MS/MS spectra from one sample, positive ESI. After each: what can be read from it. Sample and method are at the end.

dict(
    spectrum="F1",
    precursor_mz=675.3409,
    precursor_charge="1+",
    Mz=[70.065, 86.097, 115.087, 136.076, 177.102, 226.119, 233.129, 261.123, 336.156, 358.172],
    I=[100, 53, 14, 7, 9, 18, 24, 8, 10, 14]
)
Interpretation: Ranked ion formulas (unconfirmed): C25H51N6O15+, score 0.47. Small ions: 136.076 C8H10NO+, 115.087 C5H11N2O+, 86.097 C5H12N+, 70.065 C4H8N+. tR 143 s.

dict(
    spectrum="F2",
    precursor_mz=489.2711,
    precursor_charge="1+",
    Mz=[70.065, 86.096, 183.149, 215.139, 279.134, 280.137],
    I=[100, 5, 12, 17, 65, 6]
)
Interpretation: Ranked ion formulas (unconfirmed): C25H37N4O6+, score 0.21. Small ions: 86.096 C5H12N+, 70.065 C4H8N+. tR 144 s.

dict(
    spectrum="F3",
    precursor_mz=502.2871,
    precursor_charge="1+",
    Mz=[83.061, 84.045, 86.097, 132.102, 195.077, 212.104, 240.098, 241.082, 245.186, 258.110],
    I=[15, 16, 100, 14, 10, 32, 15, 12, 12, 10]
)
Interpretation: Small ions: 132.102 C6H14NO2+, 86.097 C5H12N+, 84.045 C4H6NO+, 83.061 C4H7N2+. tR 148 s.

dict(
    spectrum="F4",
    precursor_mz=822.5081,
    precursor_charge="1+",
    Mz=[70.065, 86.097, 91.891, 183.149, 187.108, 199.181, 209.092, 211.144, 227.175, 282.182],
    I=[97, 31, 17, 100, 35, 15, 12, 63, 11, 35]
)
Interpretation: Small ions: 86.097 C5H12N+, 70.065 C4H8N+. tR 154 s.

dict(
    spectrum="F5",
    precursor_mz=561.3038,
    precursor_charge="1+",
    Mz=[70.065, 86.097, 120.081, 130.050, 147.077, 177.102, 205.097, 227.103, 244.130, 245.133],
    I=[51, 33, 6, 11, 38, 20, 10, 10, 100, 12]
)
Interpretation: Ranked ion formulas (unconfirmed): C27H41N6O7+, score 0.13. Small ions: 147.077 C5H11N2O3+, 130.050 C5H8NO3+, 120.081 C8H10N+, 86.097 C5H12N+, 70.065 C4H8N+. tR 155 s.

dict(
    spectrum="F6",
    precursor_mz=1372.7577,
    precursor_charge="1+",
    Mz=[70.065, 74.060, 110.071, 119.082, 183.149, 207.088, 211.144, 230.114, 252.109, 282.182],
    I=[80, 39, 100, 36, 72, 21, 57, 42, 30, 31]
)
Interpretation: Small ions: 119.082 C4H11N2O2+, 110.071 C5H8N3+, 74.060 C3H8NO+, 70.065 C4H8N+. tR 158 s.

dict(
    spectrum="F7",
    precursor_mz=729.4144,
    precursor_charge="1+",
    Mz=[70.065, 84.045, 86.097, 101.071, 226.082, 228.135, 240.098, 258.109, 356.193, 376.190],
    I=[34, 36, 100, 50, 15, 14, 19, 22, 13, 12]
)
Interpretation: Small ions: 101.071 C4H9N2O+, 86.097 C5H12N+, 84.045 C4H6NO+, 70.065 C4H8N+. tR 159 s.

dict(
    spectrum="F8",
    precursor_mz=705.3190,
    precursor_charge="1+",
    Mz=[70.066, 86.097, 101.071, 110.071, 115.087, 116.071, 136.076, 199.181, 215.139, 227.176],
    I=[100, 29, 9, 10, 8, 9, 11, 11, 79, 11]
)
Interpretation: Ranked ion formulas (unconfirmed): C30H49N4O15+, score 0.09. Small ions: 136.076 C8H10NO+, 116.071 C5H10NO2+, 115.087 C5H11N2O+, 110.071 C5H8N3+, 101.071 C4H9N2O+, 86.097 C5H12N+, 70.066 C4H8N+. tR 172 s.

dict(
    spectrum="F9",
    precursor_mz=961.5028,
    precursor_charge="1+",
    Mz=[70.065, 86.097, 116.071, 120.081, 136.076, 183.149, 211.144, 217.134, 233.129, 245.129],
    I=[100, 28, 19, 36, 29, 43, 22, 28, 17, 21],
    annotation=["C4H8N+", "C5H12N+", "C5H10NO2+", "C8H10N+", "C8H10NO+", "C10H19N2O+", "C11H19N2O2+", "C13H17N2O+", "C13H17N2O2+", "C14H17N2O2+"]
)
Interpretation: [M+H]+ of C49H68N8O12; a weak lead is CCC(C)C(NC(=O)C1CCCN1C(=O)C(CCC(=O)O)NC(=O)C(NC(=O)C(Cc1ccccc1)NC(=O)C1CCCN1C(=O)C(N)Cc1ccc(O)cc1)C(C)C)C(=O)N1CCCC1C(=O)O or something close to it. Class: Carboxylic acids and derivatives. Confidence 0.52. tR 183 s.
Chance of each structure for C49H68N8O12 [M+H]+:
- CCC(C)C(NC(=O)C1CCCN1C(=O)C(CCC(=O)O)NC(=O)C(NC(=O)C(Cc1ccccc1)NC(=O)C1CCCN1C(=O)C(N)Cc1ccc(O)cc1)C(C)C)C(=O)N1CCCC1C(=O)O: 15%
- not listed: 85%

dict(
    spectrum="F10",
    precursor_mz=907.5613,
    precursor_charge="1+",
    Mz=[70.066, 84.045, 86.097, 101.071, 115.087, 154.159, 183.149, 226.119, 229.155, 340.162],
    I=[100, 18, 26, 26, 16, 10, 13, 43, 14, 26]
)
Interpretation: Small ions: 154.159 C10H20N+, 115.087 C5H11N2O+, 101.071 C4H9N2O+, 86.097 C5H12N+, 84.045 C4H6NO+, 70.066 C4H8N+. tR 188 s.

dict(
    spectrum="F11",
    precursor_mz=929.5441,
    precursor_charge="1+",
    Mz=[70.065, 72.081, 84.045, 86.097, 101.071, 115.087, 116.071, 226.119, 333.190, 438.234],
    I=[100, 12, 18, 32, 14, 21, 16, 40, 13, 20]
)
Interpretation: Small ions: 116.071 C5H10NO2+, 115.087 C5H11N2O+, 101.071 C4H9N2O+, 86.097 C5H12N+, 84.045 C4H6NO+, 72.081 C4H10N+, 70.065 C4H8N+. tR 188 s.

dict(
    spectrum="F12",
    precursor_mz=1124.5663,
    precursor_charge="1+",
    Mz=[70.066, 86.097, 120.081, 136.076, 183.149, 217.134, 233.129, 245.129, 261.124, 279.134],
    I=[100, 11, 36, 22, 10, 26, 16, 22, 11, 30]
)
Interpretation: Small ions: 136.076 C8H10NO+, 120.081 C8H10N+, 86.097 C5H12N+, 70.066 C4H8N+. tR 189 s.

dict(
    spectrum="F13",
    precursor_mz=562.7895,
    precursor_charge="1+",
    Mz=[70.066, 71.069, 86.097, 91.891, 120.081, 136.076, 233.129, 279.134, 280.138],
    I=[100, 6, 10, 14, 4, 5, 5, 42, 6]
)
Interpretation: Small ions: 136.076 C8H10NO+, 86.097 C5H12N+, 70.066 C4H8N+. tR 191 s.

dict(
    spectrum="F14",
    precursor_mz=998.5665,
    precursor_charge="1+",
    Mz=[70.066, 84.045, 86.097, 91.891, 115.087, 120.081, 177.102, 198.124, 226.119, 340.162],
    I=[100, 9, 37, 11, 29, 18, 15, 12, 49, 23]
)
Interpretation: Small ions: 120.081 C8H10N+, 115.087 C5H11N2O+, 86.097 C5H12N+, 84.045 C4H6NO+, 70.066 C4H8N+. tR 194 s.

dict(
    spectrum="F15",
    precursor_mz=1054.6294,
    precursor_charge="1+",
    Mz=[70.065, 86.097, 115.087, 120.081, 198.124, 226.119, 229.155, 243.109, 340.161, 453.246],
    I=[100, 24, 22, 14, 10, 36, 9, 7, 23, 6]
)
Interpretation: Small ions: 120.081 C8H10N+, 115.087 C5H11N2O+, 86.097 C5H12N+, 70.065 C4H8N+. tR 203 s.

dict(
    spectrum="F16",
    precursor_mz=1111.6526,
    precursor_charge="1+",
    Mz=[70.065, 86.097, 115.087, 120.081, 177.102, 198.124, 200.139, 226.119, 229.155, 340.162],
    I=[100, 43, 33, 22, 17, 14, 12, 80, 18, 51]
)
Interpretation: Small ions: 120.081 C8H10N+, 115.087 C5H11N2O+, 86.097 C5H12N+, 70.065 C4H8N+. tR 207 s.

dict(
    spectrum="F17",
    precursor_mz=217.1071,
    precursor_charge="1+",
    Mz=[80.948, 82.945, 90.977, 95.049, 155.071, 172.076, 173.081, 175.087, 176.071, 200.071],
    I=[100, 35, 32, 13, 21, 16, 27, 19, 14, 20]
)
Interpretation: Small ions: 173.081 C8H13O4+, 155.071 C8H11O3+, 95.049 C6H7O+. tR 278 s.

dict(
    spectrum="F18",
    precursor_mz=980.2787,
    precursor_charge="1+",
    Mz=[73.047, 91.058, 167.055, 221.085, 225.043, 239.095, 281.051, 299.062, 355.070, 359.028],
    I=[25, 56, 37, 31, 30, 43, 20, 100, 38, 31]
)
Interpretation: Unknown. tR 449 s.

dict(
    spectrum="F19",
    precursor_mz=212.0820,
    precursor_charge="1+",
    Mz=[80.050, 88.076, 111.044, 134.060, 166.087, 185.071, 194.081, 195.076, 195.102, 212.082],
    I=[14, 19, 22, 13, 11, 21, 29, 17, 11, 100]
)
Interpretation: Precursor loses HCN to 185.071. Small ions: 80.050 C5H6N+. tR 561 s.

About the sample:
Organism or sample type: Homo sapiens
Acquired on: Q Exactive
Study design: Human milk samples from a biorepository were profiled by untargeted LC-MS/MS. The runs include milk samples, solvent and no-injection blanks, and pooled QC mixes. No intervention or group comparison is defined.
Material: human milk
